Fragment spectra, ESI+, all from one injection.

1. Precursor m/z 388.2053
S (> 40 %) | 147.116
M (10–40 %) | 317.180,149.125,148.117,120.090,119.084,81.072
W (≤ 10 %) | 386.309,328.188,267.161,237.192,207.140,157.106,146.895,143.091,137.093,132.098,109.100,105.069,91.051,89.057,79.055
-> Ion formula probably C21H30N3O2S+. It comes off at 303 s.
Assigned peaks: 79.055 C6H7+ | 91.051 C2H7N2O2+ | 105.069 C8H9+ | 109.100 C8H13+ | 119.084 C9H11+ | 147.116 C11H15+ | 207.140 C10H23O2S+ | 317.180 C19H27NOS+•

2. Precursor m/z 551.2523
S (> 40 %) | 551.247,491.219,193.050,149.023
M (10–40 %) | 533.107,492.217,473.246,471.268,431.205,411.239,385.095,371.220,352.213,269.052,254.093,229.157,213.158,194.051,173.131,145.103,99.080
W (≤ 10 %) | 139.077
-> No formula scored well. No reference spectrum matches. It comes off at 311 s.

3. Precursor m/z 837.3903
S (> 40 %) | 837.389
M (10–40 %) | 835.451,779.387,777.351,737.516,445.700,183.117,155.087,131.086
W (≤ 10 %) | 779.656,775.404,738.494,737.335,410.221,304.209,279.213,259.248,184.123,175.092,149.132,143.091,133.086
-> Small ions: 149.132 C11H17+, 133.086 C6H13O3+, 131.086 C10H11+. No formula scored well. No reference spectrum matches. It comes off at 355 s.

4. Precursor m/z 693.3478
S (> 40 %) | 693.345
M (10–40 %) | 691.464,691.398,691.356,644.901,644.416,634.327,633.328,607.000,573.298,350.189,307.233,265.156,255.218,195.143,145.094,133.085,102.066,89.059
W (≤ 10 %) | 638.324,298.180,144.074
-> Precursor loses C2H4O2 to 633.328. Small ions: 89.059 C4H9O2+. No formula scored well. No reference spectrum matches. It comes off at 359 s.

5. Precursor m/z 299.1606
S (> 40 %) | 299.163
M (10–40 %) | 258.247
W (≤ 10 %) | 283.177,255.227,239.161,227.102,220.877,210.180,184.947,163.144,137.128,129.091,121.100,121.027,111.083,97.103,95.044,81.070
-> Ion formula probably C17H24NaO3+. Another ion of the same compound would help confirm this. It comes off at 364 s.

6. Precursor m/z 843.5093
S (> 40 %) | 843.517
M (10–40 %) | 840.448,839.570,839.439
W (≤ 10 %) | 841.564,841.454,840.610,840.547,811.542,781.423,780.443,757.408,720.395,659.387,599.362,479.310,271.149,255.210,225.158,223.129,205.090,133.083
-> No formula scored well. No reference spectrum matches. It comes off at 407 s.

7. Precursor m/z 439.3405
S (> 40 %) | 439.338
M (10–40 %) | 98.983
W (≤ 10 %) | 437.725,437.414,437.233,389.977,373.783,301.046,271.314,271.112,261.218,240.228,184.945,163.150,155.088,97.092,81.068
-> Ion formula probably C24H48NaO5+. Another ion of the same compound would help confirm this. It comes off at 496 s.

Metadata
Source: Homo sapiens
Instrument: maXis
Study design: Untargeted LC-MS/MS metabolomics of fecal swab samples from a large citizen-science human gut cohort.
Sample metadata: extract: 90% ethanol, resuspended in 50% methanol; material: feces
Project: AmericanGut3K dataset
